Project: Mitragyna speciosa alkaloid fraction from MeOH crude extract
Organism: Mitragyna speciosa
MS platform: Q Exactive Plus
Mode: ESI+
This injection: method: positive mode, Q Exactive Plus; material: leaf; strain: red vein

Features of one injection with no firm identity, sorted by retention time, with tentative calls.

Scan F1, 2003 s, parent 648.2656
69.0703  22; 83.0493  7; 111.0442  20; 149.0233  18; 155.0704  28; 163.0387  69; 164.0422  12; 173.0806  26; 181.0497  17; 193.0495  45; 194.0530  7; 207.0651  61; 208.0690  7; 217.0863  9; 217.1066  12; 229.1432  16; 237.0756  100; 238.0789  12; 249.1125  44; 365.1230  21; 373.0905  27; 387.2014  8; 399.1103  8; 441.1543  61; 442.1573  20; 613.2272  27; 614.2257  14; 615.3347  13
Neutral losses: H2O + NH3 to 613.2272. Fragments with one fitting formula: 69.0703 C5H9+. Tentative formulas, best first: C32H42NO13+, score 0.28.

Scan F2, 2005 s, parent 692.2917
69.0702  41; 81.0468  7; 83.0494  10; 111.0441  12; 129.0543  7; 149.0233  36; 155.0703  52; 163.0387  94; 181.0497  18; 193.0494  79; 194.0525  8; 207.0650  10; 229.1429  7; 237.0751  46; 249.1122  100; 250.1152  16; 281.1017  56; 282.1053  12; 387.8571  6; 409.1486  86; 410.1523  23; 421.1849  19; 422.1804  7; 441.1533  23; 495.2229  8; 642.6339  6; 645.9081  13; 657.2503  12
Fragments with one fitting formula: 83.0494 C5H7O+, 69.0702 C5H9+. Tentative formulas, best first: C34H46NO14+, score 0.35.

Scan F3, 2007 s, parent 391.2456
57.0703  8 C4H9+; 58.9264  3; 71.0858  11 C5H11+; 81.0343  3; 90.9773  5; 113.1322  5 C8H17+; 149.0232  92 C8H5O3+; 150.0266  6; 167.0338  13 C8H7O4+; 268.1289  3; 317.7318  3; 373.6674  5; 376.1421  5; 376.2614  5; 377.1467  6; 391.2451  100 precursor
Tentative composition C21H36NaO5+. The call may need more than this one scan. Confidence 0.69.
Possible structures for C21H36O5 [M+Na]+ (probability): 1,2r-diacetoxy-4r-hydroxy-n-heptadeca-16-yne, C#CCCCCCCCCCCCC(O)CC(COC(C)=O)OC(C)=O (6%); [(2R,4R)-2-acetyloxy-1-hydroxyheptadec-16-yn-4-yl] acetate, C#CCCCCCCCCCCCC(CC(CO)OC(C)=O)OC(C)=O (6%); 1,4r-diacetoxy-2r-hydroxy-n-heptadec-16-yne, C#CCCCCCCCCCCCC(CC(O)COC(C)=O)OC(C)=O (3%); other (85%)

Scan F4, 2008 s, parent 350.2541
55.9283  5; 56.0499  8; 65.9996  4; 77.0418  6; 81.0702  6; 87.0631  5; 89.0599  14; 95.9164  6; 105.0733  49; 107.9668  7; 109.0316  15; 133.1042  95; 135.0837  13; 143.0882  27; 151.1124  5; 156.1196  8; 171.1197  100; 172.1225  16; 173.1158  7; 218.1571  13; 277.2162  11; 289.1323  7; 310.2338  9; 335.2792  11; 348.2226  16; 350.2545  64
Fragments with one fitting formula: 89.0599 C4H9O2+, 81.0702 C6H9+, 56.0499 C3H6N+.

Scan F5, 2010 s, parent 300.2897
57.0703  4 C4H9+; 58.0655  3; 70.0655  5 C4H8N+; 86.0602  12 C4H8NO+; 88.0759  4; 89.0599  10; 100.0759  24 C5H10NO+; 102.0915  6 C5H12NO+; 106.0863  3; 133.0856  5; 196.8059  3; 219.0044  3; 282.2790  100 C18H36NO+; 283.1757  8; 283.2819  20; 300.2896  46 precursor
Tentatively the lipid SPB 18:1;O2 (C18H37NO2, [M+H]+). Confidence 0.56.

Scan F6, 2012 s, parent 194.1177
58.0656  15 C3H8N+; 71.9523  15; 89.0599  34; 104.0706  2; 107.0490  3 C7H7O+; 107.0702  2; 107.9599  2; 109.9586  2; 112.9783  5; 128.0193  3; 129.0207  1; 130.0166  2; 130.9890  9; 133.0859  8; 133.1011  1; 135.0440  51 C8H7O2+; 135.1161  1; 136.0474  5; 136.0865  2; 137.0959  1; 146.0298  2; 148.0270  1; 148.9995  1; 151.0966  2; 152.0815  1; 192.1383  1; 192.1747  2; 194.1174  100 precursor
Tentative composition C11H16NO2+. The call may need more than this one scan. Confidence 0.76.

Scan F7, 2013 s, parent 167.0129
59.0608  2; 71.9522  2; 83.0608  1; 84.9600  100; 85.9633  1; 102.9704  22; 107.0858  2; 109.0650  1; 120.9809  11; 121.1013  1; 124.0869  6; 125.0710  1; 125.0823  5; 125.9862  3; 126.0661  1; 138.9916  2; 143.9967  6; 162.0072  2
Likely inorganic or metal-containing ion. Confidence 0.80.

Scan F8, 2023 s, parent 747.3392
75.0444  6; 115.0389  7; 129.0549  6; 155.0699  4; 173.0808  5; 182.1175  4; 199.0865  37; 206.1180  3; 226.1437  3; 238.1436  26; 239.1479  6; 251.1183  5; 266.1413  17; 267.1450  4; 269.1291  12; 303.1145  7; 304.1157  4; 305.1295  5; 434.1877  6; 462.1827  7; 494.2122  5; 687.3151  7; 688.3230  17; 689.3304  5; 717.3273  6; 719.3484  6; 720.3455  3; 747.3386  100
Neutral losses: CH2O to 717.3273. Fragments with one fitting formula: 129.0549 C6H9O3+, 115.0389 C5H7O3+, 75.0444 C3H7O2+. Tentative formulas, best first: C30H55N2O19+, score 0.10.
